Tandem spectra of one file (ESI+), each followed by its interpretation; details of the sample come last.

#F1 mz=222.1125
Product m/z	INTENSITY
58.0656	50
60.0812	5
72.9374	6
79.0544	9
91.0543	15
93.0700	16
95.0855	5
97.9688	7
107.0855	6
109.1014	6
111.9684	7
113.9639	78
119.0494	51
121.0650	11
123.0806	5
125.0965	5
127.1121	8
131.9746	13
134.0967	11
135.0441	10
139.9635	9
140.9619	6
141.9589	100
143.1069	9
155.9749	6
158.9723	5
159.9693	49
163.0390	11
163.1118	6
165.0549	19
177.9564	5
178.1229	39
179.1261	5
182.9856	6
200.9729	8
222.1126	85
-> Best ion formula, uncertain: C12H16NO3+. Retention time: 3.9 min.

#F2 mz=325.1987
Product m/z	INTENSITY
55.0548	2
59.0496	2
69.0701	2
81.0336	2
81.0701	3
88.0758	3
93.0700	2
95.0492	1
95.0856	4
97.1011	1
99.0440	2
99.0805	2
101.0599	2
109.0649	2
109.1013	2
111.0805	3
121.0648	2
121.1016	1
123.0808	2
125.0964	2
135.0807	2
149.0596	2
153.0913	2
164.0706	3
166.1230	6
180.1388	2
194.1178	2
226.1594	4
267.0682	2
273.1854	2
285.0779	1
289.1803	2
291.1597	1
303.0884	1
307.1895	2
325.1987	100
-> Likely formula C16H30O5 ([M+Na]+, ion C16H30NaO5+). This ion alone may not settle the call. Estimated probability 0.87. Retention time: 3.9 min.
Fragment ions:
  55.0548 C4H7+
  59.0496 C3H7O+
  69.0701 C5H9+
  81.0336 C5H5O+
  81.0701 C6H9+
  93.0700 C7H9+
  95.0492 C6H7O+
  95.0856 C7H11+
  97.1011 C7H13+
  99.0440 C5H7O2+
  99.0805 C6H11O+
  101.0599 C5H9O2+
  109.0649 C7H9O+
  109.1013 C8H13+
  111.0805 C7H11O+
  121.0648 C8H9O+
  121.1016 C9H13+
  123.0808 C8H11O+
  125.0964 C8H13O+
  135.0807 C9H11O+
  149.0596 C9H9O2+
  153.0913 C9H13O2+
  307.1895 C16H28NaO4+ (loss of H2O)
  325.1987 C16H30NaO5+ precursor

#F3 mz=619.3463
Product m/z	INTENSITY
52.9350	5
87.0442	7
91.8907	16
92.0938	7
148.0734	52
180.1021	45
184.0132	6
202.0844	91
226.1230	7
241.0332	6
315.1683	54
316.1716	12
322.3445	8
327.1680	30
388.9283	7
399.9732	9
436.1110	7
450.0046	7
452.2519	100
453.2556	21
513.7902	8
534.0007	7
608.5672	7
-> [M+Na]+ of C33H48N4O6; best candidate, uncertain: Stercobilinogen, CCC1C(=O)NC(Cc2[nH]c(Cc3[nH]c(CC4NC(=O)C(C)C4CC)c(C)c3CCC(=O)O)c(CCC(=O)O)c2C)C1C. Likely class: Tetrapyrroles and derivatives. Estimated probability 0.69. Retention time: 4.0 min.
Ranked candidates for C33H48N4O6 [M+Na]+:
  Stercobilinogen, CCC1C(=O)NC(Cc2[nH]c(Cc3[nH]c(CC4NC(=O)C(C)C4CC)c(C)c3CCC(=O)O)c(CCC(=O)O)c2C)C1C 0.69
  none of these 0.31
Fragment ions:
  87.0442 C4H7O2+
  148.0734 C7H11NNaO+
  180.1021 C10H14NO2+
  202.0844 C10H13NNaO2+
  226.1230 C15H16NO+
  241.0332 C9H6N4NaO3+
  315.1683 C16H24N2NaO3+
  452.2519 C24H35N3NaO4+

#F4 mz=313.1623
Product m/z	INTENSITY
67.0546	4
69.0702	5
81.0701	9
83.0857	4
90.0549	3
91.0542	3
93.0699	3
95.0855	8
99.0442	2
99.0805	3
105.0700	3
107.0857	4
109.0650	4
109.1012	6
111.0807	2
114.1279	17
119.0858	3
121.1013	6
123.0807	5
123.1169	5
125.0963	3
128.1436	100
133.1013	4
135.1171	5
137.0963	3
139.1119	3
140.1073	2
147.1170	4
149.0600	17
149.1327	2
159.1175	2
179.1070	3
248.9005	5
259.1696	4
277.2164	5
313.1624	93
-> Composition C14H26NaO6+; not identified further. This ion alone may not settle the call. Some main peaks are unassigned, so the spectrum may be mixed. Retention time: 3.9 min.

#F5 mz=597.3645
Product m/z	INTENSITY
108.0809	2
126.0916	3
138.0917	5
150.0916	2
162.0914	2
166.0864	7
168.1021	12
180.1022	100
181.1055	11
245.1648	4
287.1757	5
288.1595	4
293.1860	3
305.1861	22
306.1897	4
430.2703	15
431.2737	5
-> [M+H]+ of C33H48N4O6; best candidate, uncertain: Stercobilinogen, CCC1C(=O)NC(Cc2[nH]c(Cc3[nH]c(CC4NC(=O)C(C)C4CC)c(C)c3CCC(=O)O)c(CCC(=O)O)c2C)C1C. Estimated probability 0.60. Retention time: 4.0 min.
Ranked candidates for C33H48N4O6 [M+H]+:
  Stercobilinogen, CCC1C(=O)NC(Cc2[nH]c(Cc3[nH]c(CC4NC(=O)C(C)C4CC)c(C)c3CCC(=O)O)c(CCC(=O)O)c2C)C1C 0.60
  none of these 0.40
Fragment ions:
  138.0917 C8H12NO+
  166.0864 C9H12NO2+
  168.1021 C9H14NO2+
  180.1022 C10H14NO2+
  287.1757 C17H23N2O2+
  305.1861 C17H25N2O3+
  430.2703 C24H36N3O4+

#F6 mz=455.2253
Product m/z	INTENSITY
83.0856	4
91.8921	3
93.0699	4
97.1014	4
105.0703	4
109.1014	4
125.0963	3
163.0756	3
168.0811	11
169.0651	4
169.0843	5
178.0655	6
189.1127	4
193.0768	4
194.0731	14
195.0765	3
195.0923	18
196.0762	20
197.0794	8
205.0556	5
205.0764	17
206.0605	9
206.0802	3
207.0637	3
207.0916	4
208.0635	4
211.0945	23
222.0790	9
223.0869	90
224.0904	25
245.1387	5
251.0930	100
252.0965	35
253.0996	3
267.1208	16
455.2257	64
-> Composition C21H36NaO9+; not identified further. This scan alone may not settle the call. Some main peaks are unassigned, so the spectrum may be mixed. Retention time: 4.0 min.

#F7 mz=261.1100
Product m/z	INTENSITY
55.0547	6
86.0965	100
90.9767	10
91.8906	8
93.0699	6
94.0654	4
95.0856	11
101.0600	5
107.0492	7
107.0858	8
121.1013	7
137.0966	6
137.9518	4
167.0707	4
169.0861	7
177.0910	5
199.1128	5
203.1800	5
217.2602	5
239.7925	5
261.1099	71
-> Low-mass fragments fit 137.0966 C9H13O+, 121.1013 C9H13+, 107.0858 C8H11+, 107.0492 C7H7O+, 95.0856 C7H11+, 93.0699 C7H9+, 86.0965 C5H12N+, 55.0547 C4H7+. Commonly read as 86.0965 (leucine or isoleucine immonium), though other structures fit. Retention time: 4.1 min.

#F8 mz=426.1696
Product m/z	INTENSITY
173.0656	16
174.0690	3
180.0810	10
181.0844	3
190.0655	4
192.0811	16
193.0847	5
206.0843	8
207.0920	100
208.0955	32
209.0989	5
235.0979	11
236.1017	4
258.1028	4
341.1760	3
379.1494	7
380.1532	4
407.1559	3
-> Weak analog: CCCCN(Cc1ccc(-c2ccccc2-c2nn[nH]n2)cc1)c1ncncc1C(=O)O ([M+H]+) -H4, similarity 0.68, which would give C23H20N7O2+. Retention time: 4.0 min.

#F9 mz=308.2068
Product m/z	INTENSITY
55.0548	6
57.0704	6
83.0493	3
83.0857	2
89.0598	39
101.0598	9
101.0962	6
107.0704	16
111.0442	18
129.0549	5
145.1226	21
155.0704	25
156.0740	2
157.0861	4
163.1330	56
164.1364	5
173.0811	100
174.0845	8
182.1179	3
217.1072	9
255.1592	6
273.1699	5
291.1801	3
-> Composition C14H30NO6+; not identified further. Estimated probability 1.00. Retention time: 3.9 min.
Fragment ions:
  55.0548 C4H7+
  57.0704 C4H9+
  89.0598 C4H9O2+
  101.0598 C5H9O2+
  101.0962 C6H13O+
  107.0704 C4H11O3+
  111.0442 C6H7O2+
  129.0549 C6H9O3+
  145.1226 C8H17O2+
  155.0704 C8H11O3+
  157.0861 C8H13O3+
  163.1330 C8H19O3+
  255.1592 C14H23O4+ (loss of 2 H2O + NH3)
  273.1699 C14H25O5+ (loss of H2O + NH3)

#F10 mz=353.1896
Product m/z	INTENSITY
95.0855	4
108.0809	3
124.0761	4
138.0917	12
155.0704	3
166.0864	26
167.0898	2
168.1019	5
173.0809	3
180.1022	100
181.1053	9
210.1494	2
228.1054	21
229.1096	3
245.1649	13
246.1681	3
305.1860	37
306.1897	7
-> Candidate ion formulas, none certain: C18H29N2O3S+ (89% of fragment height). If right, neutral C18H28N2O3S, [M+H]+. If C18H29N2O3S+: fragments: 305.1860 C17H25N2O3+, 245.1649 C15H21N2O+, 228.1054 C11H18NO2S+, 180.1022 C10H14NO2+, 168.1019 C9H14NO2+, 166.0864 C9H12NO2+, 138.0917 C8H12NO+, 124.0761 C7H10NO+. Neutral losses: CH4S to 305.1860. Retention time: 3.9 min.

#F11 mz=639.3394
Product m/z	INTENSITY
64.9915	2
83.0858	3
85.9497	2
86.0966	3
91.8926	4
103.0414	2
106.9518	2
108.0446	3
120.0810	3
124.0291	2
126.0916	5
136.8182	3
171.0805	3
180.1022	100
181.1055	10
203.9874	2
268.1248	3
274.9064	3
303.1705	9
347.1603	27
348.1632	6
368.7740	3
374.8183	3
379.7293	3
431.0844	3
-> Likely formula C34H46N4O8 ([M+H]+, ion C34H47N4O8+). This scan alone may not settle the call. Estimated probability 0.72. Retention time: 3.9 min.
Fragment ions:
  126.0916 C7H12NO+
  180.1022 C10H14NO2+
  303.1705 C17H23N2O3+
  347.1603 C18H23N2O5+

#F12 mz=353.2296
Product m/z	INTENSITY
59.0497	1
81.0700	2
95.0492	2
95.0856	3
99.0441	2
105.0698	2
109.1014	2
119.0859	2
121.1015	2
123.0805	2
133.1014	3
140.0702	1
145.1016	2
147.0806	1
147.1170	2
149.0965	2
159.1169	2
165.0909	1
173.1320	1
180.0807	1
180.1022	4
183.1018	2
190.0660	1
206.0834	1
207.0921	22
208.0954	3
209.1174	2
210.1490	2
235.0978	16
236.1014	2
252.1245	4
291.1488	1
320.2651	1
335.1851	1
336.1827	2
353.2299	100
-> Composition C18H34NaO5+; not identified further. This scan alone may not settle the call. Retention time: 3.9 min.

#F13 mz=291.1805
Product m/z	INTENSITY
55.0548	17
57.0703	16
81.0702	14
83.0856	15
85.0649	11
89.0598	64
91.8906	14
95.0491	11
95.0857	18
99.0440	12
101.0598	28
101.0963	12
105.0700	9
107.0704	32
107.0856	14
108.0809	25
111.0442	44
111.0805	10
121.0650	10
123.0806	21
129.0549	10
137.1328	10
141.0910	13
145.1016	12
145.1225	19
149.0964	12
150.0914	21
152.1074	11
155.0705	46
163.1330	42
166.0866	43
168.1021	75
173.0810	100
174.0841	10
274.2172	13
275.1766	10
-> Best ion formula, uncertain: C14H27O6+. This ion alone may not settle the call. Estimated probability 0.86. Retention time: 3.9 min.
Fragment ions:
  55.0548 C4H7+
  57.0703 C4H9+
  81.0702 C6H9+
  83.0856 C6H11+
  85.0649 C5H9O+
  89.0598 C4H9O2+
  95.0491 C6H7O+
  95.0857 C7H11+
  99.0440 C5H7O2+
  101.0598 C5H9O2+
  101.0963 C6H13O+
  105.0700 C8H9+
  107.0704 C4H11O3+
  107.0856 C8H11+
  111.0442 C6H7O2+
  111.0805 C7H11O+
  121.0650 C8H9O+
  123.0806 C8H11O+
  129.0549 C6H9O3+
  137.1328 C10H17+
  141.0910 C8H13O2+
  145.1016 C11H13+
  145.1225 C8H17O2+
  149.0964 C10H13O+
  155.0705 C8H11O3+
  163.1330 C8H19O3+
  173.0810 C8H13O4+

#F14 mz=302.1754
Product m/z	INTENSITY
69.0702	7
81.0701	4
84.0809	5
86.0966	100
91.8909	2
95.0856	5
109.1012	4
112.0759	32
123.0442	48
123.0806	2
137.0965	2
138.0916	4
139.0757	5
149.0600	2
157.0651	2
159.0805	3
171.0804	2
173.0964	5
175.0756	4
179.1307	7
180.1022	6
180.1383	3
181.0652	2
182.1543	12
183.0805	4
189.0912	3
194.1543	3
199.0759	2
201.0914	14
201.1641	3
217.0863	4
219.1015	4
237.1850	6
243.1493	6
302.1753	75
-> Likely formula C18H23NO3 ([M+H]+, ion C18H24NO3+). Estimated probability 0.90. Retention time: 4.0 min.
Ranked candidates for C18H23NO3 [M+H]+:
  O=C(C=CC=CCCc1ccc(O)c(O)c1)N1CCCCC1 (in silico) 0.19
  none of these 0.81
Fragment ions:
  69.0702 C5H9+
  81.0701 C6H9+
  84.0809 C5H10N+
  86.0966 C5H12N+
  95.0856 C7H11+
  112.0759 C6H10NO+
  123.0442 C7H7O2+
  139.0757 C8H11O2+
  173.0964 C12H13O+
  175.0756 C11H11O2+
  180.1022 C10H14NO2+
  182.1543 C11H20NO+
  201.0914 C13H13O2+
  219.1015 C13H15O3+ (loss of C5H9N)
  302.1753 C18H24NO3+ precursor

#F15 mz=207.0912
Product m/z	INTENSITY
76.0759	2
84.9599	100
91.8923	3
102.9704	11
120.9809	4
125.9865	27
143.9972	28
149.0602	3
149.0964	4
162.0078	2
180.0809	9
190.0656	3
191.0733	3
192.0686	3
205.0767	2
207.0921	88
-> Best ion formula, uncertain: C14H11N2+. May be an in-source fragment. Some main peaks are unassigned, so the spectrum may be mixed. Retention time: 4.0 min.

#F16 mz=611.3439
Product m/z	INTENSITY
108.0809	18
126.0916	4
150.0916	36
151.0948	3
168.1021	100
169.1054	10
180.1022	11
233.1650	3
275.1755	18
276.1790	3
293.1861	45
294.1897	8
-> Best ion formula, uncertain: C33H47N4O7+. Estimated probability 0.85. Retention time: 3.9 min.
Fragment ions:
  108.0809 C7H10N+
  126.0916 C7H12NO+
  150.0916 C9H12NO+
  168.1021 C9H14NO2+
  180.1022 C10H14NO2+
  275.1755 C16H23N2O2+
  293.1861 C16H25N2O3+

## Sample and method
Species: Homo sapiens
Acquired on: Q Exactive
Study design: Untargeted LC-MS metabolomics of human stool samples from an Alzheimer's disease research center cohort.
Material: stool
Title: U19 Stanford ADRC Samples
Keywords: metabolomics, stool samples
